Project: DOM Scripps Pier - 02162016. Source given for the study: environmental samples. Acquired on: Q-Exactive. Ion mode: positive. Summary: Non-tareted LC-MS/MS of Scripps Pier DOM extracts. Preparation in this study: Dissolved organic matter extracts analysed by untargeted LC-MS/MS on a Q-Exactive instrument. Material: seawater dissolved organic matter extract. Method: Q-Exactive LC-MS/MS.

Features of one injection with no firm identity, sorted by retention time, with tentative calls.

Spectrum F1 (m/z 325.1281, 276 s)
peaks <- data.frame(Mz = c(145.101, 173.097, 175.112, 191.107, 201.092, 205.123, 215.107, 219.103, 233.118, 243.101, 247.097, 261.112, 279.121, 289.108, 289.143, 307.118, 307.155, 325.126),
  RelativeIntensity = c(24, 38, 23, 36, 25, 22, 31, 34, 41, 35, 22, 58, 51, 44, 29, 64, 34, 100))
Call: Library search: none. No confident formula. Neutral losses: H2O to 307.118, 2 H2O to 289.108, CH2O2 + H2O to 261.112. Fragments with one fitting formula: 145.101 C11H13+.

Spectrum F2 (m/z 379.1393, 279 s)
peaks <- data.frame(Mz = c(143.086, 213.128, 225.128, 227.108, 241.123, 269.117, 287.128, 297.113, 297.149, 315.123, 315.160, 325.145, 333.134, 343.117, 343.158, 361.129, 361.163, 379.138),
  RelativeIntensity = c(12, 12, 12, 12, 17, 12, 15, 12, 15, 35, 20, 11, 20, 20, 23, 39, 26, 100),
  ann = c("C11H11+", "C15H17O+", "C16H17O+", NA, "C16H17O2+", "C17H17O3+", "C17H19O4+ loss of C2H4O4", "C18H17O4+ loss of CH6O4", NA, "C18H19O5+ loss of CH2O2 + H2O", NA, NA, "C18H21O6+ loss of CH2O2", "C19H19O6+ loss of 2 H2O", NA, "C19H21O7+ loss of H2O", NA, "C19H23O8+ (precursor)"))
Call: Tentative composition C19H23O8+.

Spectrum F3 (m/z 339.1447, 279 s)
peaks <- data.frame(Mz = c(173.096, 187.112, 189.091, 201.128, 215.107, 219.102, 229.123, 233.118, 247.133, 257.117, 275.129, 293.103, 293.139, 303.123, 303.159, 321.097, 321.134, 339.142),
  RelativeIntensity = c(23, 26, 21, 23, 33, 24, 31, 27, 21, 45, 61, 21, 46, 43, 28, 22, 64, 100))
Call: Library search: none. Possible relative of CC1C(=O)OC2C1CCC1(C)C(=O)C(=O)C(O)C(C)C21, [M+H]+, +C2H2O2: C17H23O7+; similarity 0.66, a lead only. Formula candidates: C17H23O7+, score 0.89; C18H19N4O3+, score 0.10. If right, neutral C17H22O7, [M+H]+. Assuming C17H23O7+: main product ions: 321.134 C17H21O6+, 303.123 C17H19O5+, 293.139 C16H21O5+, 293.103 C15H17O6+, 275.129 C16H19O4+, 257.117 C16H17O3+, 247.133 C15H19O3+, 233.118 C14H17O3+, 229.123 C15H17O2+, 219.102 C13H15O3+, 215.107 C14H15O2+, 201.128 C14H17O+, 189.091 C12H13O2+, 187.112 C13H15O+, 173.096 C12H13O+. Neutral losses: H2O to 321.134, 2 H2O to 303.123, CH2O2 to 293.139, CH2O2 + H2O to 275.129.

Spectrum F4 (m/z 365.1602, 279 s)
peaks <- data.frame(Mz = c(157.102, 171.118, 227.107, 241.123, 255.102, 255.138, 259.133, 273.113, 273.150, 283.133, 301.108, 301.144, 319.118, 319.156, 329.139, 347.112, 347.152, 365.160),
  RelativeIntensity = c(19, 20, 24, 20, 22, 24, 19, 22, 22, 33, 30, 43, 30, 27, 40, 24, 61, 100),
  ann = c("C12H13+", "C13H15+", "C15H15O2+", "C16H17O2+", "C16H15O3+", "C17H19O2+", "C16H19O3+", "C16H17O4+ loss of C3H8O3", "C17H21O3+ loss of C2H4O4", "C18H19O3+ loss of CH6O4", "C17H17O5+ loss of C2H8O2", "C18H21O4+ loss of CH2O2 + H2O", "C17H19O6+ loss of C2H6O", "C18H23O5+ loss of CH2O2", "C19H21O5+ loss of 2 H2O", NA, NA, "C19H25O7+ (precursor)"))
Call: Ion C19H25O7+, likely [M+H]+ of C19H24O7; structure open.

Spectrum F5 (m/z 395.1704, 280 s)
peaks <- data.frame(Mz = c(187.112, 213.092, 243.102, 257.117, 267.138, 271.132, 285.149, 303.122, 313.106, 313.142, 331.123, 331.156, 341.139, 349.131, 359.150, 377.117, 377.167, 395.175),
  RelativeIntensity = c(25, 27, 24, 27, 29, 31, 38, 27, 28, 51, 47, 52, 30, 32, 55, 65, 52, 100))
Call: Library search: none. No confident formula. Neutral losses: 2 H2O to 359.150, 3 H2O to 341.139, CH2O2 + H2O to 331.156.

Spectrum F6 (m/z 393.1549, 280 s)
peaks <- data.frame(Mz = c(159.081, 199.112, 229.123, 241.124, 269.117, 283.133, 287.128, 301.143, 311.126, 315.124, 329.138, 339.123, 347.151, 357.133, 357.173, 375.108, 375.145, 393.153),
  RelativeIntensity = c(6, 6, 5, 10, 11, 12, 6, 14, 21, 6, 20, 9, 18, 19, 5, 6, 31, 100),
  ann = c("C11H11O+", "C14H15O+", "C15H17O2+", "C16H17O2+", "C17H17O3+", "C18H19O3+", "C17H19O4+", "C18H21O4+ loss of C2H4O4", NA, "C18H19O5+ loss of C2H6O3", "C19H21O5+ loss of CH2O2 + H2O", "C20H19O5+ loss of 3 H2O", "C19H23O6+ loss of CH2O2", "C20H21O6+ loss of 2 H2O", NA, NA, "C20H23O7+ loss of H2O", "C20H25O8+ (precursor)"))
Call: Ion C20H25O8+, likely [M+H]+ of C20H24O8; structure open.

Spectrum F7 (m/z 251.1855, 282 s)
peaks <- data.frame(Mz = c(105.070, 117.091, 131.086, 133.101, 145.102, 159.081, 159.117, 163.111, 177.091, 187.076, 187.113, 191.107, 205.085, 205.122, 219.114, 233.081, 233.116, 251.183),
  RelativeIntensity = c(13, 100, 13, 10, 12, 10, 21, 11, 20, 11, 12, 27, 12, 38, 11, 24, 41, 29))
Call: Ion C12H27O5+, likely [M+H]+ of C12H26O5; structure open.

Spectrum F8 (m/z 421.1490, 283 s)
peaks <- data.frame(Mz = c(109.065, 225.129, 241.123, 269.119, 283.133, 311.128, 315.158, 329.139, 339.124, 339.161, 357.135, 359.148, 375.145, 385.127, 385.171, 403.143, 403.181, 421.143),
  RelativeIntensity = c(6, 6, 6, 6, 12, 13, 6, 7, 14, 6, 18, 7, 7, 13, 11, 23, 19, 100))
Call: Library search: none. No confident formula. Neutral losses: 2 H2O to 385.127, CH2O2 to 375.145. Fragments with one fitting formula: 109.065 C7H9O+.

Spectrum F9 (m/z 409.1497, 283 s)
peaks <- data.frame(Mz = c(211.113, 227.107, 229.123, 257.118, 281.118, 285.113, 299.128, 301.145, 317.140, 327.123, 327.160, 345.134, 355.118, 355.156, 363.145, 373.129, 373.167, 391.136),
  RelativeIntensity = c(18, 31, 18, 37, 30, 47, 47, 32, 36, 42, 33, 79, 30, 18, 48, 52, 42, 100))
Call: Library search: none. No confident formula. Neutral losses: 2 H2O to 373.129, CH2O2 to 363.145, 3 H2O to 355.118, CH2O2 + H2O to 345.134.

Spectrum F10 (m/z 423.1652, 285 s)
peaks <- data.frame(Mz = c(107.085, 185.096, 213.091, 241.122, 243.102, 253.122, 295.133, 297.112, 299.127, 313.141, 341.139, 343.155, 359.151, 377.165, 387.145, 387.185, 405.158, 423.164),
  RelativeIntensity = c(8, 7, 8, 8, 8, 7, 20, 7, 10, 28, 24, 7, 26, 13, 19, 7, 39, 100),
  ann = c("C8H11+", "C13H13O+", "C14H13O2+", "C16H17O2+", "C15H15O3+", "C17H17O2+", "C19H19O3+", "C18H17O4+", "C18H19O4+", NA, "C20H21O5+ loss of CH6O4", "C20H23O5+ loss of CH4O4", NA, NA, "C21H23O7+ loss of 2 H2O", NA, NA, "C21H27O9+ (precursor)"))
Call: Ion C21H27O9+, likely [M+H]+ of C21H26O9; structure open. Class: Prenol lipids.

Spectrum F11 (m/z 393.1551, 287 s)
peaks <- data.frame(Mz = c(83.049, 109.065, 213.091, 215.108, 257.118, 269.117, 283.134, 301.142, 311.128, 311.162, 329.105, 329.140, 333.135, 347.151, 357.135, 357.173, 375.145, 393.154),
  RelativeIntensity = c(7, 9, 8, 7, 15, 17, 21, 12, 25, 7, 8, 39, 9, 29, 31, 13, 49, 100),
  ann = c("C5H7O+", "C7H9O+", "C14H13O2+", "C14H15O2+", "C16H17O3+", "C17H17O3+", "C18H19O3+", NA, "C19H19O4+ loss of CH6O4", NA, NA, "C19H21O5+ loss of CH2O2 + H2O", "C18H21O6+ loss of C2H4O2", "C19H23O6+ loss of CH2O2", "C20H21O6+ loss of 2 H2O", NA, "C20H23O7+ loss of H2O", "C20H25O8+ (precursor)"))
Call: Ion C20H25O8+, likely [M+H]+ of C20H24O8; structure open.
Ranked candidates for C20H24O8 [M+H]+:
  CC1C(=O)OC2CC34C5CC(C(C)(C)C)C36CC(=O)OC6OC4(C(=O)O5)C21O 0.07
  CC1=CC(=O)C(O)C2(C)C1CC1OC(=O)C(C)C(CC(=O)O)C13COC(=O)C23 0.05
  CC1=CC(=O)C(O)C2(C)C1C(O)C1OC(=O)CC3C(C)C4(O)C(=O)OCC31C42 0.03
  none of these 0.85

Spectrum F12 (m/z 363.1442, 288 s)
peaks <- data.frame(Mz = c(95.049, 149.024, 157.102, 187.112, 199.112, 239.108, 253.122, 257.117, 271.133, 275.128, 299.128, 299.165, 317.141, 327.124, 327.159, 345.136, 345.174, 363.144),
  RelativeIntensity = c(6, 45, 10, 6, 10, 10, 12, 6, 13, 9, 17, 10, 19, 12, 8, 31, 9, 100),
  ann = c("C6H7O+", "C8H5O3+", "C12H13+", "C13H15O+", "C14H15O+", "C16H15O2+", "C17H17O2+", "C16H17O3+", "C17H19O3+ loss of C2H4O4", "C16H19O4+ loss of C3H4O3", "C18H19O4+ loss of CH2O2 + H2O", NA, NA, "C19H19O5+ loss of 2 H2O", NA, NA, NA, "C19H23O7+ (precursor)"))
Call: Ion C19H23O7+, likely [M+H]+ of C19H22O7; structure open.
Ranked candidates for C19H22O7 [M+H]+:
  Nagilactone C, CC(C)c1oc(=O)cc2c1C(O)C1OC(=O)C3(C)C(O)C4OC4C2(C)C13 0.20
  CC(CO)C1OC(=O)C=C2C3(C)CC4OC4C4(C)C(=O)OC(C34)C3OC213 0.04
  Diosbulbin C, CC12CC(c3ccoc3)OC13CC(OC3=O)C1C(C(=O)O)CC(O)CC12 0.03
  none of these 0.73

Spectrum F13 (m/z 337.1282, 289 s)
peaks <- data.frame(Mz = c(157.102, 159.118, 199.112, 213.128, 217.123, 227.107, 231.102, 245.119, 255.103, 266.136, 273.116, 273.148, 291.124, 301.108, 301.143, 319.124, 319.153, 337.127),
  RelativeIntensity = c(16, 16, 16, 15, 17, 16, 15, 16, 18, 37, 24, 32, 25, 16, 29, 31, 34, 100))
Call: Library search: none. No confident formula. Neutral losses: 2 H2O to 301.108, CH2O2 to 291.124. Fragments with one fitting formula: 159.118 C12H15+, 157.102 C12H13+.

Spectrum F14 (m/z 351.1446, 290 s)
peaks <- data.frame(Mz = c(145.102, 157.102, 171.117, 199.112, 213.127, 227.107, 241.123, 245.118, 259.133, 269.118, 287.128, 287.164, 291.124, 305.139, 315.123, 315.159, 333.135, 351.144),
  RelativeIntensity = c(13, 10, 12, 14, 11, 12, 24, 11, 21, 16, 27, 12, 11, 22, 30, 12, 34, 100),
  ann = c("C11H13+", "C12H13+", "C13H15+", "C14H15O+", "C15H17O+", "C15H15O2+", "C16H17O2+", "C15H17O3+", "C16H19O3+ loss of C2H4O4", "C17H17O3+ loss of CH6O4", "C17H19O4+ loss of CH2O2 + H2O", NA, "C16H19O5+ loss of C2H4O2", "C17H21O5+ loss of CH2O2", "C18H19O5+ loss of 2 H2O", NA, "C18H21O6+ loss of H2O", "C18H23O7+ (precursor)"))
Call: Ion C18H23O7+, likely [M+H]+ of C18H22O7; structure open.

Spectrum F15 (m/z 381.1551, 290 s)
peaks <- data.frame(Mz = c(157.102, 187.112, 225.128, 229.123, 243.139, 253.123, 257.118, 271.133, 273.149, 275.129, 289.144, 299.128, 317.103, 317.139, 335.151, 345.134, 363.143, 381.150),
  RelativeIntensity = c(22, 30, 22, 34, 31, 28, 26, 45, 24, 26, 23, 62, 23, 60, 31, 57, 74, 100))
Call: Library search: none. No confident formula. Neutral losses: 2 H2O to 345.134, CH2O2 to 335.151, CH2O2 + H2O to 317.139. Fragments with one fitting formula: 157.102 C12H13+.

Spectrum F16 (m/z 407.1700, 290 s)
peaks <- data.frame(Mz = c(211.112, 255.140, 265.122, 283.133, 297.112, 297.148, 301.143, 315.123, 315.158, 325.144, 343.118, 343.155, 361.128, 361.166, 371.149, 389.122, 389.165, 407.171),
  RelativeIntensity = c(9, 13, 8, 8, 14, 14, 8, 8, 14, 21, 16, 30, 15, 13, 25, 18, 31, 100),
  ann = c("C15H15O+", NA, "C18H17O2+", "C18H19O3+", "C18H17O4+", "C19H21O3+", "C18H21O4+", "C18H19O5+ loss of C3H8O3", "C19H23O4+ loss of C2H4O4", "C20H21O4+ loss of CH6O4", "C19H19O6+ loss of C2H8O2", "C20H23O5+ loss of CH2O2 + H2O", "C19H21O7+ loss of C2H6O", "C20H25O6+ loss of CH2O2", "C21H23O6+ loss of 2 H2O", NA, NA, "C21H27O8+ (precursor)"))
Call: Ion C21H27O8+, likely [M+H]+ of C21H26O8; structure open.

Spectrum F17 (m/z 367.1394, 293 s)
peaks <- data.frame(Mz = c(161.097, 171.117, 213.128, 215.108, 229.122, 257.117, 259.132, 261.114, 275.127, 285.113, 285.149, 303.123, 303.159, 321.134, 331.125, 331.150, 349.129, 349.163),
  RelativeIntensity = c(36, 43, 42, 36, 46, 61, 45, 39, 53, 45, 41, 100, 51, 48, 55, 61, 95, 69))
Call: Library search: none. No confident formula. Neutral losses: H2O to 349.129, CH2O2 to 321.134, CH2O2 + H2O to 303.123. Fragments with one fitting formula: 171.117 C13H15+.

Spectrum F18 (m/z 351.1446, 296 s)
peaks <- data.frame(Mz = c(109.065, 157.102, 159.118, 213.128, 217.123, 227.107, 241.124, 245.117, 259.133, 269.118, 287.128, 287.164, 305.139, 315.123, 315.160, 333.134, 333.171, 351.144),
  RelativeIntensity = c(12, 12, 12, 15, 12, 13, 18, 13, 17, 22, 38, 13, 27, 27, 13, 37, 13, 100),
  ann = c("C7H9O+", "C12H13+", "C12H15+", "C15H17O+", "C14H17O2+", "C15H15O2+", "C16H17O2+", "C15H17O3+", "C16H19O3+ loss of C2H4O4", "C17H17O3+ loss of CH6O4", "C17H19O4+ loss of CH2O2 + H2O", NA, "C17H21O5+ loss of CH2O2", "C18H19O5+ loss of 2 H2O", NA, "C18H21O6+ loss of H2O", NA, "C18H23O7+ (precursor)"))
Call: Ion C18H23O7+, likely [M+H]+ of C18H22O7; structure open.

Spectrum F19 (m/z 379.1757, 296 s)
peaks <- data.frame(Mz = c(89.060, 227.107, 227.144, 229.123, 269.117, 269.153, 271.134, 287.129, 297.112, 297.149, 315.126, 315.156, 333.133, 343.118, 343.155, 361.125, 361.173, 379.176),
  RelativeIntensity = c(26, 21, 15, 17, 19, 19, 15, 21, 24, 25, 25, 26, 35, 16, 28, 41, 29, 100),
  ann = c("C4H9O2+", "C15H15O2+", "C16H19O+", "C15H17O2+", "C17H17O3+", "C18H21O2+", "C17H19O3+", "C17H19O4+ loss of C3H8O3", "C18H17O4+ loss of C2H10O3", "C19H21O3+ loss of CH6O4", NA, NA, "C18H21O6+ loss of C2H6O", NA, "C20H23O5+ loss of 2 H2O", NA, NA, "C20H27O7+ (precursor)"))
Call: Ion C20H27O7+, likely [M+H]+ of C20H26O7; structure open.

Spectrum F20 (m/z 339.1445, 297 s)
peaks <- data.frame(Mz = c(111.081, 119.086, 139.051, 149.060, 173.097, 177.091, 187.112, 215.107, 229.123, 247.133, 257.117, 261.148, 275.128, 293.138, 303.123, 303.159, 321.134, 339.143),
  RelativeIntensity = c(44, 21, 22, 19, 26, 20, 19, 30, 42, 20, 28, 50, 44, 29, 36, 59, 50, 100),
  ann = c("C7H11O+", "C9H11+", NA, "C9H9O2+", "C12H13O+", "C11H13O2+", "C13H15O+", "C14H15O2+", "C15H17O2+", "C15H19O3+ loss of C2H4O4", "C16H17O3+ loss of CH6O4", "C16H21O3+ loss of CH2O4", "C16H19O4+ loss of CH2O2 + H2O", "C16H21O5+ loss of CH2O2", "C17H19O5+ loss of 2 H2O", NA, "C17H21O6+ loss of H2O", "C17H23O7+ (precursor)"))
Call: Ion C17H23O7+, likely [M+H]+ of C17H22O7; structure open.

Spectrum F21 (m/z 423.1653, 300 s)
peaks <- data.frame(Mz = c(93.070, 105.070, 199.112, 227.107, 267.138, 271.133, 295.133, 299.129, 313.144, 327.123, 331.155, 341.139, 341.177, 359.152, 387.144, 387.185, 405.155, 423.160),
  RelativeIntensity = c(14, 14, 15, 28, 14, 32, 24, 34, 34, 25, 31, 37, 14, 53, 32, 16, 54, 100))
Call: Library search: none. No confident formula. Neutral losses: H2O to 405.155, 2 H2O to 387.144. Fragments with one fitting formula: 105.070 C8H9+, 93.070 C7H9+.

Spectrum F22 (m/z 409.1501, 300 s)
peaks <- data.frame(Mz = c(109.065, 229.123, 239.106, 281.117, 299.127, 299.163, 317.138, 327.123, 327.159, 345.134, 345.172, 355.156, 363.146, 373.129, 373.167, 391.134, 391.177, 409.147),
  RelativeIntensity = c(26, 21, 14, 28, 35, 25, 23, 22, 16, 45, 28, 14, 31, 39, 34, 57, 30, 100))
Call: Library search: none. No confident formula. Neutral losses: 2 H2O to 373.129, CH2O2 to 363.146, CH2O2 + H2O to 345.134. Fragments with one fitting formula: 109.065 C7H9O+.

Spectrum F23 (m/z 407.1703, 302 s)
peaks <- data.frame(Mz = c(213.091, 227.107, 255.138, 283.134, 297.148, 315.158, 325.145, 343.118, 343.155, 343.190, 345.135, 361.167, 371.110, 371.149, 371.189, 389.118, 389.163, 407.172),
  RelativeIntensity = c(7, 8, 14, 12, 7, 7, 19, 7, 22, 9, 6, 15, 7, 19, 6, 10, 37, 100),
  ann = c("C14H13O2+", "C15H15O2+", "C17H19O2+", "C18H19O3+", "C19H21O3+", "C19H23O4+ loss of C2H4O4", "C20H21O4+ loss of CH6O4", "C19H19O6+ loss of C2H8O2", "C20H23O5+ loss of CH2O2 + H2O", NA, "C19H21O6+ loss of C2H6O2", NA, NA, "C21H23O6+ loss of 2 H2O", NA, NA, NA, "C21H27O8+ (precursor)"))
Call: Ion C21H27O8+, likely [M+H]+ of C21H26O8; structure open.

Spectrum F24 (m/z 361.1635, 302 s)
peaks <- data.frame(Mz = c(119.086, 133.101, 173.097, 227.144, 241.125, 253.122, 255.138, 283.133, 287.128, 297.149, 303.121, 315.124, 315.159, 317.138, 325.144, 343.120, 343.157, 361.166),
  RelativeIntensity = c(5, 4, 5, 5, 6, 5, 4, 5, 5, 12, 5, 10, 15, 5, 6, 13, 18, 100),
  ann = c("C9H11+", "C10H13+", "C12H13O+", "C16H19O+", NA, "C17H17O2+", "C17H19O2+", "C18H19O3+ loss of C2H6O3", "C17H19O4+ loss of C3H6O2", "C19H21O3+ loss of CH2O2 + H2O", NA, "C18H19O5+ loss of C2H6O", "C19H23O4+ loss of CH2O2", "C18H21O5+ loss of C2H4O", "C20H21O4+ loss of 2 H2O", NA, NA, "C20H25O6+ (precursor)"))
Call: The ion is C20H25O6+. Possibly formed in the source.

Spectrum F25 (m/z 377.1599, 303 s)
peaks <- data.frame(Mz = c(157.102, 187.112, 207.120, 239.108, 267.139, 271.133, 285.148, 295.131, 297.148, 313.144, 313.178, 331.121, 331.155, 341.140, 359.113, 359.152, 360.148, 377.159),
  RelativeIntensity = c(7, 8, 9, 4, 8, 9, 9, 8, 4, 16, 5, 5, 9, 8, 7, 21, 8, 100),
  ann = c("C12H13+", "C13H15O+", NA, "C16H15O2+", "C18H19O2+", "C17H19O3+", "C18H21O3+ loss of C2H4O4", NA, "C19H21O3+ loss of CH4O4", "C19H21O4+ loss of CH2O2 + H2O", NA, NA, "C19H23O5+ loss of CH2O2", "C20H21O5+ loss of 2 H2O", NA, NA, NA, "C20H25O7+ (precursor)"))
Call: Ion C20H25O7+, likely [M+H]+ of C20H24O7; structure open. Class: Prenol lipids.
Ranked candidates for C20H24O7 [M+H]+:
  Ailanthone, C=C1C(O)C2(O)OCC34C(CC5C(C)=CC(=O)C(O)C5(C)C23)OC(=O)CC14 0.32
  Shinjudilactone, CC1=CC(=O)C(O)C2(C)C1CC1OC(=O)CC3C(C)C4(O)C(=O)OCC13C42 0.17
  Sculponin g, C=C1C(=O)C23CC1CC(O)C2C12COC4OC(O)C(C)(CCC1OC3=O)C42 0.05
  none of these 0.46
